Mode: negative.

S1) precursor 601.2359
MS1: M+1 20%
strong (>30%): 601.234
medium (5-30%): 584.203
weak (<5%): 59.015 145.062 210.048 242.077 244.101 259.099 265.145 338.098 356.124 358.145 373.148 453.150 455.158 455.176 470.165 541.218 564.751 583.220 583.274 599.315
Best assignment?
Precursor loses C2H4O2 to 541.218, C6H10O4 to 455.176. By mass alone: 59.015 C2H3O2-. Tentative formulas, best first: C25H37N4O13- (score 0.09, explains 86%). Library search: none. Eluted at 7.2 min. Energy setting: 30.

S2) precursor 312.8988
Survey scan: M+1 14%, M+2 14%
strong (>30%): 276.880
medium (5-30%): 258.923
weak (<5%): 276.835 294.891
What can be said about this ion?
Likely inorganic or metal-containing ion. Eluted at 9.7 min. Energy setting: 30.

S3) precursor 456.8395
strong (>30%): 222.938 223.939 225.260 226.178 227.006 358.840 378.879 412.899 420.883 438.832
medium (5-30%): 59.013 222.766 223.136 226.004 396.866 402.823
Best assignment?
Precursor loses H2O to 438.832. By mass alone: 59.013 C2H3O2-. Formula: undetermined. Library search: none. The spectrum may be mixed. Eluted at 8.7 min. Energy setting: 30.

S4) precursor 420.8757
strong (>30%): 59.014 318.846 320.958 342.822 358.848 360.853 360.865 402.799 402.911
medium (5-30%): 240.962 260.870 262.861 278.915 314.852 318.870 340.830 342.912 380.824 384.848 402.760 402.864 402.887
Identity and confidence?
Precursor loses C2H4O2 to 360.853. By mass alone: 59.014 C2H3O2-. Formula: undetermined. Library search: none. The spectrum may be mixed. Eluted at 8.5 min. Energy setting: 30.

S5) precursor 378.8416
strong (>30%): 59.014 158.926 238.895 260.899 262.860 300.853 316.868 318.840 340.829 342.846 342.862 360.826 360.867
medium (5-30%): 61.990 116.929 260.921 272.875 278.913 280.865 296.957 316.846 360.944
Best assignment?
By mass alone: 59.014 C2H3O2-. Formula: undetermined. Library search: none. The spectrum may be mixed. Eluted at 8.5 min. Energy setting: 30.

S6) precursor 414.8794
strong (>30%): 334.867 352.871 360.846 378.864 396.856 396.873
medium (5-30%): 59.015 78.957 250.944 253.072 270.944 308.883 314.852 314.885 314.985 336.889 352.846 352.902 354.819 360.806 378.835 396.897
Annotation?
Precursor loses H2O to 396.873, 3 H2O to 360.846. By mass alone: 59.015 C2H3O2-. Formula: undetermined. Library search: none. The spectrum may be mixed. Eluted at 8.8 min. Energy setting: 30.

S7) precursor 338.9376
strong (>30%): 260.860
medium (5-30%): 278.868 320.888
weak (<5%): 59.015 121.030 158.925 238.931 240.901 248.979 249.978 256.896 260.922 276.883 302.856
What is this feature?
Likely inorganic or metal-containing ion. The spectrum may be mixed. Eluted at 9.0 min. Energy setting: 30.

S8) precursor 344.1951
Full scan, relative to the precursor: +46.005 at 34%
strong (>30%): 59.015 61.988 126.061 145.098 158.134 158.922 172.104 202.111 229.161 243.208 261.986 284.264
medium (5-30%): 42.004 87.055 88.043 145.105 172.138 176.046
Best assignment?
By mass alone: 87.055 C3H7N2O-, 59.015 C2H3O2-. Formula: undetermined. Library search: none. Eluted at 7.3 min. Energy setting: 30.

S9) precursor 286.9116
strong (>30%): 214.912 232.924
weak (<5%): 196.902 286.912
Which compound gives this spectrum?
Likely inorganic or metal-containing ion. This scan alone may not settle the call. Eluted at 9.8 min. Energy setting: 30.

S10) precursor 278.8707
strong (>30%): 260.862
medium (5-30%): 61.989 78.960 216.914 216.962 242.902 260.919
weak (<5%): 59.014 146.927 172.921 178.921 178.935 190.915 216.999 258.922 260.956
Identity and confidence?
Likely inorganic or metal-containing ion. Eluted at 8.4 min. Energy setting: 30.

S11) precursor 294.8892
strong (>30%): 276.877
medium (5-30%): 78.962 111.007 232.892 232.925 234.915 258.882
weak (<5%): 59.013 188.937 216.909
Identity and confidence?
Likely inorganic or metal-containing ion. Eluted at 9.7 min. Energy setting: 30.

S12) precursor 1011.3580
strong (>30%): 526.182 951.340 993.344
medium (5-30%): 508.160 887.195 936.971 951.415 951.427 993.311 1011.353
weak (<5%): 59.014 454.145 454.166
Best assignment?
Precursor loses H2O to 993.344, C2H4O2 to 951.340. Formula: undetermined. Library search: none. Eluted at 8.3 min. Energy setting: 30.

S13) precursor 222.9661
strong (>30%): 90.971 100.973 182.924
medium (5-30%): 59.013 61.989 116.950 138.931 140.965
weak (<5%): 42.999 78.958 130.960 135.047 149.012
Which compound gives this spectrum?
Likely inorganic or metal-containing ion. The spectrum may be mixed. Eluted at 7.6 min. Energy setting: 30.

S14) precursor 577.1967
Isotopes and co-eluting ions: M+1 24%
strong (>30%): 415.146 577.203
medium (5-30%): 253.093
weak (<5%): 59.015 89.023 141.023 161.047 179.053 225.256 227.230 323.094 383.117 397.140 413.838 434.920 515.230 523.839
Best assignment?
Ion formula probably C21H37O18-. Eluted at 8.0 min. Energy setting: 30.
Peak assignments: 59.015 C2H3O2-; 253.093 C9H17O8-; 415.146 C15H27O13-; 577.203 precursor

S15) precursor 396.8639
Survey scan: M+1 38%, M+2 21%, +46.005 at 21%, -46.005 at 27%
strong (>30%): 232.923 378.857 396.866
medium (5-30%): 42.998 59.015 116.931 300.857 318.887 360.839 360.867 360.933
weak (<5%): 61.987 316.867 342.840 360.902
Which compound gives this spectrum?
Likely inorganic or metal-containing ion. Eluted at 9.7 min. Energy setting: 30.

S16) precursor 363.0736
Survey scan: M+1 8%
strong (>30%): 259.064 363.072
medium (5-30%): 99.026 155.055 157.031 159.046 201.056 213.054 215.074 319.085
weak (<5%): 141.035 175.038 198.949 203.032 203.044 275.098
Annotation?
Precursor loses CO2 to 319.085. Tentative formulas, best first: C16H16N2O6P- (score 0.38, explains 94%). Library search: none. Eluted at 7.4 min. Energy setting: 30.

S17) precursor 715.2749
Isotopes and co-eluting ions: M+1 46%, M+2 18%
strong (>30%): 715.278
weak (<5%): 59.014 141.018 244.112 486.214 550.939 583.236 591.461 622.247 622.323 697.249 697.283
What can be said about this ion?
Precursor loses C5H8O4 to 583.236. By mass alone: 59.014 C2H3O2-. Formula: undetermined. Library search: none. Eluted at 7.6 min. Energy setting: 30.

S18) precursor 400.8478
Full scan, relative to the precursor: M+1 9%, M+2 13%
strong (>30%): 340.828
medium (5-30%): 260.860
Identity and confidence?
Ion formula probably C10H7Cl6O4-. Eluted at 8.0 min. Energy setting: 30.
Peak assignments: 260.860 C7H2Cl5-; 340.828 C8H3Cl6O2- (loss of C2H4O2)
Ranked candidates for C8H4Cl6O2 [M+CH3COO]-: O=C(O)C1CC2(Cl)C(Cl)=C(Cl)C1(Cl)C2(Cl)Cl: 46%; none of these: 54%

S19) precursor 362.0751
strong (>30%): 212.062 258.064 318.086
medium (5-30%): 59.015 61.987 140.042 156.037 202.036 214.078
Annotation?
Precursor loses CO2 to 318.086. By mass alone: 59.015 C2H3O2-. Formula: undetermined. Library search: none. Eluted at 7.4 min. Energy setting: 30.

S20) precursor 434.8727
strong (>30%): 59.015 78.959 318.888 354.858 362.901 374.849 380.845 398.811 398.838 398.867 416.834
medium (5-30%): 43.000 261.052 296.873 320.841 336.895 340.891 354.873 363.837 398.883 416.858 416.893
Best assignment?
Precursor loses 3 H2O to 380.845, H3PO4 to 336.895. By mass alone: 59.015 C2H3O2-. Formula: undetermined. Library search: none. Eluted at 9.8 min. Energy setting: 30.

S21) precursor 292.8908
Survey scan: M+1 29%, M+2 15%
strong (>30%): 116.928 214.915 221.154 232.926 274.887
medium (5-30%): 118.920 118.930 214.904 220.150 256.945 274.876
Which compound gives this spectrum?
Likely inorganic or metal-containing ion. Eluted at 8.1 min. Energy setting: 30.

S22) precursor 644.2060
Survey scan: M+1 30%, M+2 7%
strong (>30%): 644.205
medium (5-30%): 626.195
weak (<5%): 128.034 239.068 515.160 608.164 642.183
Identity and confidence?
Precursor loses H2O to 626.195, C5H7NO3 to 515.160. Tentative formulas, best first: C35H35NO9P- (score 0.28, explains 100%). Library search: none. Eluted at 8.1 min. Energy setting: 30.

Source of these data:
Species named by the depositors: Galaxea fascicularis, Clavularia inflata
Instrument: ABI Sciex 6600 TripleTOF
Study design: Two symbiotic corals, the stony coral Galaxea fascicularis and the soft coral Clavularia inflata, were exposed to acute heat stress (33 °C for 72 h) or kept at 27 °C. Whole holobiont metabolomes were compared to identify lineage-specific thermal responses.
Method: HILIC, negative mode
Treatment: control (27 °C)
Material: whole coral holobiont
Time: 72 h
Sample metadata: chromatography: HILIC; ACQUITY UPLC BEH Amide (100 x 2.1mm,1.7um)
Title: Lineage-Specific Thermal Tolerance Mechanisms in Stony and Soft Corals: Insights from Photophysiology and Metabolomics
